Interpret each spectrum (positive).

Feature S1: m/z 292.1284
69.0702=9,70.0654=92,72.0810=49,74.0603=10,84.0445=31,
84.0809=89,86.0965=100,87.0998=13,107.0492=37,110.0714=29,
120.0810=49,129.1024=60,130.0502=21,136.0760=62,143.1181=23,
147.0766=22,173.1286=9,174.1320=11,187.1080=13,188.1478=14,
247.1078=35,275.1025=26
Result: Mass differences fit NH3 to 275.1025, CH3NO to 247.1078. Ranked ion formulas (unconfirmed): C14H18N3O4+ (91% of fragment height). Top candidate: [M+H]+ of C14H17N3O4. If C14H18N3O4+: main product ions: 275.1025 C14H15N2O4+, 247.1078 C13H15N2O3+, 187.1080 C8H15N2O3+, 147.0766 C5H11N2O3+, 136.0760 C8H10NO+, 130.0502 C5H8NO3+, 129.1024 C6H13N2O+, 120.0810 C8H10N+, 110.0714 C5H8N3+, 107.0492 C7H7O+, 86.0965 C5H12N+, 84.0809 C5H10N+, 84.0445 C4H6NO+, 74.0603 C3H8NO+, 72.0810 C4H10N+, 70.0654 C4H8N+, 69.0702 C5H9+. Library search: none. RT 31 s.

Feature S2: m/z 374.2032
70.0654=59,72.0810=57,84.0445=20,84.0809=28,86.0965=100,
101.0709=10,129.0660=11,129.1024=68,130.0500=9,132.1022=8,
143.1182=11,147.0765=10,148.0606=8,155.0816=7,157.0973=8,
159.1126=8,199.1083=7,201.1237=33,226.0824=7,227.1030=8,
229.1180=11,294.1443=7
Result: Ranked ion formulas (unconfirmed): C15H28N5O6+ (100% of fragment height). Top candidate: [M+H]+ of C15H27N5O6. If C15H28N5O6+: peaks explained: 294.1443 C14H20N3O4+, 229.1180 C10H17N2O4+, 227.1030 C10H15N2O4+, 226.0824 C9H12N3O4+, 201.1237 C9H17N2O3+, 199.1083 C9H15N2O3+, 159.1126 C7H15N2O2+, 157.0973 C7H13N2O2+, 155.0816 C7H11N2O2+, 148.0606 C5H10NO4+, 147.0765 C5H11N2O3+, 143.1182 C7H15N2O+, 132.1022 C6H14NO2+, 130.0500 C5H8NO3+, 129.1024 C6H13N2O+, 129.0660 C5H9N2O2+, 101.0709 C4H9N2O+, 86.0965 C5H12N+, 84.0809 C5H10N+, 84.0445 C4H6NO+, 72.0810 C4H10N+, 70.0654 C4H8N+. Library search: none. RT 42 s.

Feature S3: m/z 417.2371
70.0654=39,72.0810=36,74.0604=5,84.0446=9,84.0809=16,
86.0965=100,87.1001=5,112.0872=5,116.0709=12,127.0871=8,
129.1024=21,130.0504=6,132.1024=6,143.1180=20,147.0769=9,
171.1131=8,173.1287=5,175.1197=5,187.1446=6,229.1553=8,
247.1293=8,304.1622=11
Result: Low-mass fragments fit 173.1287 C8H17N2O2+, 171.1131 C8H15N2O2+, 147.0769 C5H11N2O3+, 143.1180 C7H15N2O+, 132.1024 C6H14NO2+, 130.0504 C5H8NO3+, 129.1024 C6H13N2O+, 127.0871 C6H11N2O+, 116.0709 C5H10NO2+, 86.0965 C5H12N+, 84.0809 C5H10N+, 84.0446 C4H6NO+, 74.0604 C3H8NO+, 72.0810 C4H10N+, 70.0654 C4H8N+. Ranked ion formulas (unconfirmed): C23H33N2O5+ (89% of fragment height). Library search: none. RT 85 s.

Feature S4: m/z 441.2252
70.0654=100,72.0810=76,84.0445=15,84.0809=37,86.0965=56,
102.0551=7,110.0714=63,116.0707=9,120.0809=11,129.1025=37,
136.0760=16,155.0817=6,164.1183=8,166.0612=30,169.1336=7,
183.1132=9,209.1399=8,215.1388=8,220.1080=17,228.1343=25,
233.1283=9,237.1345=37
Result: Low-mass fragments fit 164.1183 C9H14N3+, 155.0817 C7H11N2O2+, 136.0760 C8H10NO+, 129.1025 C6H13N2O+, 120.0809 C8H10N+, 116.0707 C5H10NO2+, 110.0714 C5H8N3+, 102.0551 C4H8NO2+, 86.0965 C5H12N+, 84.0809 C5H10N+, 84.0445 C4H6NO+, 72.0810 C4H10N+, 70.0654 C4H8N+. Ranked ion formulas (unconfirmed): C22H29N6O4+ (100% of fragment height). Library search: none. RT 133 s.

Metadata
Species: Fusicatenibacter saccharivorans
MS platform: Q Exactive
Preparation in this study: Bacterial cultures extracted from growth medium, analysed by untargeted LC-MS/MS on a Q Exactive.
Run details: time: 72 h; material: bacterial culture; strain: G001406335 | Fusicatenibacter saccharivorans DSM 26062; treatment: bile acids added
Data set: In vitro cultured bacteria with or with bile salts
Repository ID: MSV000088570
